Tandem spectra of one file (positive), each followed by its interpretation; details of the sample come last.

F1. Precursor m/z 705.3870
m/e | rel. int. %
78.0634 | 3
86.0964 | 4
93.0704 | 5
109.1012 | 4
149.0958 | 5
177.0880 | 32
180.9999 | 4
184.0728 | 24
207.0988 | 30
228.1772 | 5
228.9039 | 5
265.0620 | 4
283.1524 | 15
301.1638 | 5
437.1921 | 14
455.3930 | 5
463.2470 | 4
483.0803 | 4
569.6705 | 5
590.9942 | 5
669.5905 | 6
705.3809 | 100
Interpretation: By mass alone: 109.1012 C8H13+, 93.0704 C7H9+, 86.0964 C5H12N+. No confident formula. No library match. tR 4.4 min.

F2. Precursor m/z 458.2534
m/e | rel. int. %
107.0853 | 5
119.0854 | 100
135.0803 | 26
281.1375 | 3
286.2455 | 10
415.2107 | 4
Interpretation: By mass alone: 119.0854 C9H11+, 107.0853 C8H11+. No confident formula. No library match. tR 4.5 min.

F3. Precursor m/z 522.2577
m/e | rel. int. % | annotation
81.0699 | 4 | 
87.0436 | 3 | 
93.0700 | 3 | 
104.1069 | 7 | C5H14NO+
120.9659 | 12 | 
131.0849 | 4 | 
184.0731 | 4 | 
195.0028 | 7 | C3H9NaO6P+
273.1342 | 5 | 
359.2591 | 5 | C23H35O3+
381.2401 | 8 | 
399.2495 | 5 | 
461.2062 | 26 | C23H35NaO6P+ (C2H7NO lost)
479.2156 | 100 | C23H37NaO7P+ (C2H5N lost)
522.2584 | 23 | C25H42NNaO7P+ precursor
Interpretation: Tentatively the lipid LPE 20:5 (C25H42NO7P, [M+Na]+). Confidence 0.59. tR 4.5 min.

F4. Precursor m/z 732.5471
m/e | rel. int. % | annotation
87.0442 | 4 | 
97.0648 | 3 | 
99.0803 | 8 | C6H11O+
101.0960 | 7 | C6H13O+
115.0753 | 23 | C6H11O2+
117.0909 | 100 | C6H13O2+
157.1225 | 4 | C9H17O2+
175.1327 | 47 | C9H19O3+
184.0732 | 19 | C9H12O4+•
233.1746 | 16 | C12H25O4+
291.2170 | 3 | 
Interpretation: [M+NH4]+ of C36H74O13, probably PPG (12), CC(O)COC(C)COC(C)COC(C)COC(C)COC(C)COC(C)COC(C)COC(C)COC(C)COC(C)COC(C)CO. Class: Organooxygen compounds. Confidence 0.89. tR 4.5 min.
Candidates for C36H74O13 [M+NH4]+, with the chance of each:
- PPG (12), CC(O)COC(C)COC(C)COC(C)COC(C)COC(C)COC(C)COC(C)COC(C)COC(C)COC(C)COC(C)CO, p=0.89
- not listed, p=0.11

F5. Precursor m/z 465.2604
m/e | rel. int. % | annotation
81.0699 | 14 | C6H9+
83.0857 | 8 | C6H11+
93.0698 | 4 | 
95.0855 | 12 | C7H11+
97.1010 | 11 | C7H13+
98.9840 | 13 | H4O4P+
107.0855 | 5 | C8H11+
109.1012 | 4 | 
111.1166 | 3 | 
121.1010 | 10 | C9H13+
123.1169 | 4 | C9H15+
135.1168 | 9 | C10H15+
136.9996 | 5 | C3H6O4P+
149.1325 | 4 | 
155.0102 | 41 | C3H8O5P+
155.1067 | 3 | 
219.2103 | 4 | C16H27+
237.2214 | 7 | C16H29O+
311.2578 | 100 | C19H35O3+
447.2500 | 15 | C22H40O7P+ (H2O lost)
Interpretation: Ion formula probably C22H42O8P+. Confidence 0.81. tR 4.6 min.

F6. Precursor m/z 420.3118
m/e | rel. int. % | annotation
79.0546 | 8 | C6H7+
81.0699 | 25 | C6H9+
85.0284 | 64 | C4H5O2+
89.0596 | 8 | 
93.0700 | 15 | C7H9+
95.0854 | 29 | C7H11+
97.1010 | 8 | C7H13+
98.9839 | 11 | 
107.0851 | 7 | C8H11+
109.1011 | 14 | C8H13+
117.0703 | 7 | C9H9+
118.1236 | 5 | C6H16NO+
119.0853 | 9 | C9H11+
121.1014 | 12 | C9H13+
127.9038 | 6 | 
135.1158 | 7 | C10H15+
149.0595 | 15 | C9H9O2+
155.0102 | 19 | 
155.1065 | 23 | C9H15O2+
213.0771 | 7 | 
254.2806 | 7 | 
315.9788 | 6 | 
420.3100 | 100 | C25H42NO4+ precursor
Interpretation: Ion formula probably C25H42NO4+. Confidence 0.87. tR 4.6 min.

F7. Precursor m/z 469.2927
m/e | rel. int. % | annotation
75.0442 | 8 | C3H7O2+
81.0699 | 10 | C6H9+
83.0856 | 11 | C6H11+
95.0854 | 11 | C7H11+
97.1011 | 10 | C7H13+
98.9841 | 100 | H4O4P+
104.1069 | 5 | 
109.1011 | 6 | C8H13+
111.1168 | 4 | C8H15+
121.1009 | 3 | 
123.1166 | 3 | 
155.0103 | 7 | C3H8O5P+
173.0207 | 51 | C3H10O6P+
Interpretation: Tentatively the lipid LPG O-16:1 (C22H45O8P, [M+H]+). Confidence 0.58. tR 4.7 min.

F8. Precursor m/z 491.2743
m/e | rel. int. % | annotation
108.8452 | 2 | 
113.0962 | 3 | C7H13O+
176.9920 | 39 | C3H7NaO5P+
195.0031 | 16 | C3H9NaO6P+
222.0210 | 2 | 
337.2722 | 12 | 
342.8009 | 2 | 
392.0848 | 2 | 
399.2268 | 21 | C19H37NaO5P+ (C3H8O3 lost)
417.2335 | 4 | 
432.2513 | 3 | 
473.2646 | 4 | C22H43NaO7P+ (H2O lost)
491.2734 | 100 | C22H45NaO8P+ precursor
Interpretation: Tentatively the lipid LPG O-16:1 (C22H45O8P, [M+Na]+). Confidence 0.58. tR 4.7 min.

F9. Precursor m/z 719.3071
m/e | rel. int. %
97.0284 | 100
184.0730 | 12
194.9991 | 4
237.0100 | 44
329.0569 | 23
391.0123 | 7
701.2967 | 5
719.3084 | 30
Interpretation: By mass alone: 97.0284 C5H5O2+. Candidate ion formulas, none certain: C41H43N4O8+ (91% of fragment height). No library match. tR 4.8 min.

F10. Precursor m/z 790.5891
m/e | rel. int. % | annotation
81.0700 | 4 | C6H9+
86.0963 | 3 | 
87.0442 | 5 | C4H7O2+
99.0804 | 8 | C6H11O+
101.0960 | 8 | C6H13O+
115.0752 | 27 | C6H11O2+
117.0908 | 100 | C6H13O2+
155.1064 | 5 | C9H15O2+
157.1221 | 4 | C9H17O2+
175.1324 | 38 | C9H19O3+
184.0727 | 7 | 
193.1444 | 3 | 
233.1737 | 14 | C12H25O4+
Interpretation: [M+NH4]+ of C39H80O14, probably CC(O)COC(C)COC(C)COC(C)COC(C)COC(C)COC(C)COC(C)COC(C)COC(C)COC(C)COC(C)COC(C)CO. Confidence 0.75. tR 4.8 min.
Candidates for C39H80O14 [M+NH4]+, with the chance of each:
- CC(O)COC(C)COC(C)COC(C)COC(C)COC(C)COC(C)COC(C)COC(C)COC(C)COC(C)COC(C)COC(C)CO, p=0.75
- not listed, p=0.25

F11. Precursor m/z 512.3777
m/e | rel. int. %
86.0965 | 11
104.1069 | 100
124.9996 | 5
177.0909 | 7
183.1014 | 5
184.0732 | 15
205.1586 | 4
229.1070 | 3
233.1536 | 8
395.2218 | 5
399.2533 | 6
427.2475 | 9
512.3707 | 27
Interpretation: By mass alone: 104.1069 C5H14NO+, 86.0965 C5H12N+. Candidate ion formulas, none certain: C29H54NO4S+ (71% of fragment height). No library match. tR 4.8 min.

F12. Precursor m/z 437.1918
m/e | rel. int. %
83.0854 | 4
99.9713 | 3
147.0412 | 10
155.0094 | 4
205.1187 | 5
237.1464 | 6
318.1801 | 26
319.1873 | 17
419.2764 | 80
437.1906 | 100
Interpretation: Ion formula probably C24H30NaO6+. Another ion of the same compound would help confirm this. tR 4.9 min.

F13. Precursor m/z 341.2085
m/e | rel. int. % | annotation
81.0701 | 5 | C6H9+
82.9344 | 6 | 
95.0487 | 7 | C6H7O+
97.0477 | 5 | 
121.1005 | 8 | C9H13+
167.1063 | 13 | C10H15O2+
212.1196 | 7 | 
236.0366 | 5 | 
261.7682 | 5 | 
313.7481 | 6 | 
323.1974 | 17 | C20H28NaO2+ (H2O lost)
341.2082 | 100 | C20H30NaO3+ precursor
Interpretation: Ion formula probably C20H30NaO3+. Confidence 0.71. tR 4.9 min.
Candidates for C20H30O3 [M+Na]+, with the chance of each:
- (Ent-7alpha)-7-Hydroxy-8(14),15-pimaradien-19-oic acid, C=CC1(C)C=C2C(O)CC3C(C)(C(=O)O)CCCC3(C)C2CC1, p=0.11
- not listed, p=0.89

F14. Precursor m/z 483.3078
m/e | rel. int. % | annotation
75.0442 | 8 | C3H7O2+
81.0699 | 8 | C6H9+
83.0856 | 10 | C6H11+
95.0854 | 10 | C7H11+
97.1011 | 12 | C7H13+
98.9841 | 100 | H4O4P+
104.1069 | 4 | 
109.1011 | 7 | C8H13+
111.1167 | 5 | C8H15+
123.1166 | 4 | 
155.0101 | 7 | C3H8O5P+
173.0208 | 52 | C3H10O6P+
Interpretation: Ion formula probably C23H48O8P+. Another ion of the same compound would help confirm this. Confidence 0.83. tR 4.9 min.

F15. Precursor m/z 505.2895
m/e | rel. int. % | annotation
115.0364 | 2 | C3H8NaO3+
176.9921 | 36 | C3H7NaO5P+
195.0025 | 21 | C3H9NaO6P+
305.7209 | 1 | 
351.2864 | 13 | C20H40NaO3+
413.2426 | 23 | C20H39NaO5P+ (C3H8O3 lost)
431.2510 | 5 | C20H41NaO6P+ (C3H6O2 lost)
487.2776 | 4 | C23H45NaO7P+ (H2O lost)
505.2895 | 100 | C23H47NaO8P+ precursor
Interpretation: Tentatively the lipid LPG O-17:1 (C23H47O8P, [M+Na]+). Confidence 0.51. tR 5.0 min.

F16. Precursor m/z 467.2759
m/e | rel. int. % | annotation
81.0697 | 6 | C6H9+
83.0857 | 8 | C6H11+
85.1012 | 11 | C6H13+
95.0855 | 12 | C7H11+
98.9840 | 11 | H4O4P+
109.1010 | 6 | C8H13+
123.1165 | 3 | 
136.9998 | 5 | C3H6O4P+
155.0103 | 43 | C3H8O5P+
179.1066 | 4 | C11H15O2+
211.0358 | 3 | 
239.2348 | 5 | 
257.2464 | 3 | 
313.2733 | 100 | C19H37O3+
449.2656 | 10 | C22H42O7P+ (H2O lost)
Interpretation: Ion formula probably C22H44O8P+. Confidence 0.68. tR 5.0 min.

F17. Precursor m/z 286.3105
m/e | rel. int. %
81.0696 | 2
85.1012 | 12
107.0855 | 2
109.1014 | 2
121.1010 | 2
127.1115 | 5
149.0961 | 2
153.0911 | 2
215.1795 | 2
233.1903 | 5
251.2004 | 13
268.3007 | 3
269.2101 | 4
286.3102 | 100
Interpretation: Ion C18H40NO+, likely [M+H]+ of C18H39NO; structure open. tR 5.0 min.

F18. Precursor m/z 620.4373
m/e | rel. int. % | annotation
87.0442 | 19 | C4H7O2+
89.0597 | 100 | C4H9O2+
109.0650 | 5 | C7H9O+
121.0650 | 26 | C8H9O+
133.0858 | 84 | C6H13O3+
147.0800 | 19 | C10H11O+
149.0959 | 9 | C10H13O+
159.1158 | 5 | C12H15+
163.1117 | 6 | C11H15O+
165.0909 | 22 | C10H13O2+
177.1116 | 24 | C8H17O4+
184.0736 | 12 | C9H12O4+•
192.9692 | 6 | 
193.2485 | 6 | 
209.1176 | 8 | C12H17O3+
232.8655 | 6 | 
233.1899 | 29 | C16H25O+
277.2160 | 40 | C18H29O2+
321.2433 | 11 | C20H33O3+
328.9485 | 7 | 
603.4095 | 28 | C32H59O10+ (NH3 lost)
620.4312 | 14 | C32H62NO10+ precursor
Interpretation: Tentatively Igepal CA, CC(C)(C)CC(C)(C)c1ccc(OCCOCCOCCOCCOCCOCCOCCOCCOCCO)cc1 (C32H58O10, [M+NH4]+). Confidence 0.55. tR 5.1 min.
Candidates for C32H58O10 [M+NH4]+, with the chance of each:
- Igepal CA, CC(C)(C)CC(C)(C)c1ccc(OCCOCCOCCOCCOCCOCCOCCOCCOCCO)cc1, p=0.55
- CCCCCCCCc1ccc(OCCOCCOCCOCCOCCOCCOCCOCCOCCO)cc1, p=0.13
- not listed, p=0.32

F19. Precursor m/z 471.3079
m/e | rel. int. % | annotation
75.0442 | 26 | C3H7O2+
85.1012 | 10 | C6H13+
98.9841 | 100 | H4O4P+
155.0105 | 7 | C3H8O5P+
173.0208 | 52 | C3H10O6P+
299.2935 | 7 | C19H39O2+
Interpretation: Tentatively the lipid LPG O-16:0 (C22H47O8P, [M+H]+). Confidence 0.68. tR 5.1 min.

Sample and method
Organism or sample type: Tunicata
MS platform: Q Exactive
Preparation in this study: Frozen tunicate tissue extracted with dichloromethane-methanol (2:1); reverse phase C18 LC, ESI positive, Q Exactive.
Extract: dichloromethane-methanol (2:1)
Material: tunicate tissue
Method: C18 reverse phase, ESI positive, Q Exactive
Strain: Didemnum sp 006 RSA SPN Brightorangecrust
Title: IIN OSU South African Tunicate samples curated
